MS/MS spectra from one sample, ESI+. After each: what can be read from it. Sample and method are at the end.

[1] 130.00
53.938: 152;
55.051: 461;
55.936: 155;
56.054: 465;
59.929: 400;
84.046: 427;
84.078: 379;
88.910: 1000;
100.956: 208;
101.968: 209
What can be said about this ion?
Likely inorganic or metal-containing ion. This scan alone may not settle the call. Confidence 0.78. It comes off at 3.7 min.

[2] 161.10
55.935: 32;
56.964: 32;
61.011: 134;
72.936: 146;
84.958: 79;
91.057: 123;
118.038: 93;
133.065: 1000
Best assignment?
Likely inorganic or metal-containing ion. This scan alone may not settle the call. Confidence 0.78. It comes off at 3.7 min.

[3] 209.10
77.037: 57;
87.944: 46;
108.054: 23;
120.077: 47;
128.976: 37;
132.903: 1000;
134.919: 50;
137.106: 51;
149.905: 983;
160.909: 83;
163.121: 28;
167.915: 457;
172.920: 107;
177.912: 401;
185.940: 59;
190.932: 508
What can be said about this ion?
Likely inorganic or metal-containing ion. Confidence 0.80. It comes off at 3.7 min.

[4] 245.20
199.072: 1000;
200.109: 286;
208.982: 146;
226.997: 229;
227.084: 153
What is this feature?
Likely inorganic or metal-containing ion. This scan alone may not settle the call. Confidence 0.78. It comes off at 3.7 min.

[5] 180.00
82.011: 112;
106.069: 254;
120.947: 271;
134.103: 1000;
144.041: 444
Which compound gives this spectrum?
Likely inorganic or metal-containing ion. This scan alone may not settle the call. Confidence 0.78. It comes off at 3.7 min.

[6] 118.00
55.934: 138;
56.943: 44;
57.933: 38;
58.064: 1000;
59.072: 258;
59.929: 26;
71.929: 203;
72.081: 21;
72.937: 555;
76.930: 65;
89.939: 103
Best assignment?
Likely inorganic or metal-containing ion. Confidence 0.80. It comes off at 3.7 min.

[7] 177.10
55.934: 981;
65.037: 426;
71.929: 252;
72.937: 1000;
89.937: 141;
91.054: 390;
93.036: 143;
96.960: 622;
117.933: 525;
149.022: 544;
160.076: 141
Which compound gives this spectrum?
No confident match or formula. It comes off at 3.7 min.

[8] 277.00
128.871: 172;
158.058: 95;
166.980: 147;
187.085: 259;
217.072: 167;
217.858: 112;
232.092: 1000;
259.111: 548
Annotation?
Likely inorganic or metal-containing ion. This scan alone may not settle the call. Confidence 0.78. It comes off at 3.7 min.

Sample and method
Species: Mus musculus
Mass spectrometer: ABI Sciex 5600 TripleTOF
Material: serum
Genotype: Ahr knockout (Ahr-/-)
Treatment: none (chow diet)
Sample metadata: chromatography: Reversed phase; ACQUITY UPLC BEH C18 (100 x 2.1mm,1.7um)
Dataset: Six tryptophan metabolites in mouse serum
